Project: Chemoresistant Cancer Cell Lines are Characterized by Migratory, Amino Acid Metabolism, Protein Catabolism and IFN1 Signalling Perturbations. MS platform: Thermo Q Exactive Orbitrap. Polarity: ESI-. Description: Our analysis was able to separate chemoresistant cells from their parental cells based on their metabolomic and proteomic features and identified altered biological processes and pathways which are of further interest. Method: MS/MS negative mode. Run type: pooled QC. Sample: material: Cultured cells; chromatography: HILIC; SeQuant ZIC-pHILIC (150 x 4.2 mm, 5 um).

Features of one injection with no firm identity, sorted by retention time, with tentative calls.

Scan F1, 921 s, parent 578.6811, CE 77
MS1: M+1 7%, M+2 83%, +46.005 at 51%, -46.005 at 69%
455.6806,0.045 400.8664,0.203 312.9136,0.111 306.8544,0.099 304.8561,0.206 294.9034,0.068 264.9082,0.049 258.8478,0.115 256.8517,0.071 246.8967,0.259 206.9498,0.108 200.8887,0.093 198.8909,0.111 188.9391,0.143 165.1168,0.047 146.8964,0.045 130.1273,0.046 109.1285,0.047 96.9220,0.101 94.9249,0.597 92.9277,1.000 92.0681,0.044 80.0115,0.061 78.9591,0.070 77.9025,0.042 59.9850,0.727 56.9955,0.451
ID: Likely inorganic or metal-containing ion. (p = 0.80)

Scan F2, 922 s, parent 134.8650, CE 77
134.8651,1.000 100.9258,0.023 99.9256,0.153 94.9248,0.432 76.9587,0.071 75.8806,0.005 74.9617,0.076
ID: Likely inorganic or metal-containing ion. (p = 0.80) The spectrum may be mixed.

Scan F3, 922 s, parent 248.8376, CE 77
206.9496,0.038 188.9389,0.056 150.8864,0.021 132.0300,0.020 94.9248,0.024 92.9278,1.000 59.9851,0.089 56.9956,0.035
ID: Likely inorganic or metal-containing ion. (p = 0.80)

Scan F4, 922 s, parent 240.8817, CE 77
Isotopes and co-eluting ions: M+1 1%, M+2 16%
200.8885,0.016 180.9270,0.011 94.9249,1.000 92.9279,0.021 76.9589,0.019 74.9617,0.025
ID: Likely inorganic or metal-containing ion. (p = 0.80)

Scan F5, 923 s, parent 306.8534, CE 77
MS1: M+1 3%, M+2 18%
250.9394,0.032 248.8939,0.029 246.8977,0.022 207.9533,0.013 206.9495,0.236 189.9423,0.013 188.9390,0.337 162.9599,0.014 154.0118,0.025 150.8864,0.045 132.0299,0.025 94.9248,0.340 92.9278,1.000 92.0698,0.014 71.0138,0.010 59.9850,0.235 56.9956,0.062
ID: Likely inorganic or metal-containing ion. (p = 0.80)

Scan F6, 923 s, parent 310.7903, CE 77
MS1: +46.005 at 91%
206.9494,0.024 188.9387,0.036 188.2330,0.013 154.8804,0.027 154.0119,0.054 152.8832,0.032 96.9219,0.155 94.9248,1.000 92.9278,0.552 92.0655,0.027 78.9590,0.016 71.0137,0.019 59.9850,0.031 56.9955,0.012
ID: Likely inorganic or metal-containing ion. (p = 0.80)

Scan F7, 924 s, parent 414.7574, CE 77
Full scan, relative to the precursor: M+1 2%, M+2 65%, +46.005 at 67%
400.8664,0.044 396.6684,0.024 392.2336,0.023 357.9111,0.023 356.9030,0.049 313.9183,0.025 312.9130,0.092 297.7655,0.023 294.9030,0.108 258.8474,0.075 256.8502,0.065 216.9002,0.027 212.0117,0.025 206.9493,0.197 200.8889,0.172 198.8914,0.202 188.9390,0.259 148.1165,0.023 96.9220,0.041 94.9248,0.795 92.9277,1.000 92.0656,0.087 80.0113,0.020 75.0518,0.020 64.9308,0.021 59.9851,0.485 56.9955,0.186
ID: Likely inorganic or metal-containing ion. (p = 0.80)

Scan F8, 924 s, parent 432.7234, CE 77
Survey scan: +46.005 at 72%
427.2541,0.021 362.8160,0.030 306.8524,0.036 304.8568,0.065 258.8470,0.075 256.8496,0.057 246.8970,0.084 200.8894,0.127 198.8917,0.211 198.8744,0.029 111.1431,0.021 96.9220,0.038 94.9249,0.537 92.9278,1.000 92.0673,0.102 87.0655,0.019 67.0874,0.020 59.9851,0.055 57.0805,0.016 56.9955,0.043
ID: Likely inorganic or metal-containing ion. (p = 0.65)
